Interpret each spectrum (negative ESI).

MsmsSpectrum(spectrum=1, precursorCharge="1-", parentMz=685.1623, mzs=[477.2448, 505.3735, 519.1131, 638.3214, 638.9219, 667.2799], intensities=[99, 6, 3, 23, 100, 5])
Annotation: Ion formula probably C29H33O19-. A better scan would help confirm this. Much of the strong signal is not assigned to this ion. Elutes at 37.7 min. Energy setting: 35.

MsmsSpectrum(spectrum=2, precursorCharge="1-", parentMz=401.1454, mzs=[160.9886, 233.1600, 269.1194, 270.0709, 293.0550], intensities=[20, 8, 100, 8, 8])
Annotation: Composition C18H25O10-; not identified further. A better scan would help confirm this. Elutes at 38.0 min. Energy setting: 35.
Peaks:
- 269.1194 C17H17O3-

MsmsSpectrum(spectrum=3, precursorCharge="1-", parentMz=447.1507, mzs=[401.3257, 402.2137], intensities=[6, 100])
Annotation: Composition C19H27O12-; not identified further. Another ion of the same compound would help confirm this. Much of the strong signal is not assigned to this ion. Elutes at 38.0 min. Energy setting: 35.

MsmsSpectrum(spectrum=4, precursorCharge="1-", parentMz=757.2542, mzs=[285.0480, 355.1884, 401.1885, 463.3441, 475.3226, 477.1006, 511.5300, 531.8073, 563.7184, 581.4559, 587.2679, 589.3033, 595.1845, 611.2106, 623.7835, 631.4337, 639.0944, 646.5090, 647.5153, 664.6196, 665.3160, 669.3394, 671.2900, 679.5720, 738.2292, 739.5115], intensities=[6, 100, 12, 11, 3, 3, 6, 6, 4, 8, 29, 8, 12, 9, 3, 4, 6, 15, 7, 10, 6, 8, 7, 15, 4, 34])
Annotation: Ion formula probably C34H45O19-. A better scan would help confirm this. Elutes at 38.2 min. Energy setting: 35.

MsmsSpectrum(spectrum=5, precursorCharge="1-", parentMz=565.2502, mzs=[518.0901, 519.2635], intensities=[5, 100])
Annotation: Ranked ion formulas (unconfirmed): C33H36F3N2OS- 0.51. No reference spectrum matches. Elutes at 38.2 min. Energy setting: 35.

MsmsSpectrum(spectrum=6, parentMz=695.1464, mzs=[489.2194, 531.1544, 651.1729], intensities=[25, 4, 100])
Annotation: Ion formula probably C30H31O19-. A better scan would help confirm this. Much of the strong signal is not assigned to this ion. Elutes at 38.3 min. Energy setting: 35.

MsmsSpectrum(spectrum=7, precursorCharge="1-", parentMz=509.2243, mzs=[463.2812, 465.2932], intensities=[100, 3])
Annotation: Ion formula probably C22H37O13-. Another ion of the same compound would help confirm this. Much of the strong signal is not assigned to this ion. Elutes at 38.3 min. Energy setting: 35.

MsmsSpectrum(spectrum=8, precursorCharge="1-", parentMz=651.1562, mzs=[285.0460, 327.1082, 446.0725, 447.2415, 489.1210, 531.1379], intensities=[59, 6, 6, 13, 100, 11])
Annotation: Ion formula probably C29H31O17-. Elutes at 38.3 min. Energy setting: 35.
Peaks:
- 531.1379 C22H27O15-
- 489.1210 C27H21O9-
- 327.1082 C15H19O8-
- 285.0460 C8H13O11-
Possible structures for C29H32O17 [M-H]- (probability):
- Luteolin 7-(6'''-acetylallosyl-(1->2)-glucoside), CC(=O)OCC1OC(OC2C(Oc3cc(O)c4c(=O)cc(-c5ccc(O)c(O)c5)oc4c3)OC(CO)C(O)C2O)C(O)C(O)C1O: 0.16
- something else: 0.84

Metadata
Listed for the study as a whole: Petroselinum crispum, blank sample
Instrument: LTQ-FT (Thermo Fisher Scientific)
Run details: cultivar: Paramount; tissue: shoot; treatment: greenhouse grown, 15N labeled
Data set: LC-MS analysis of parsley
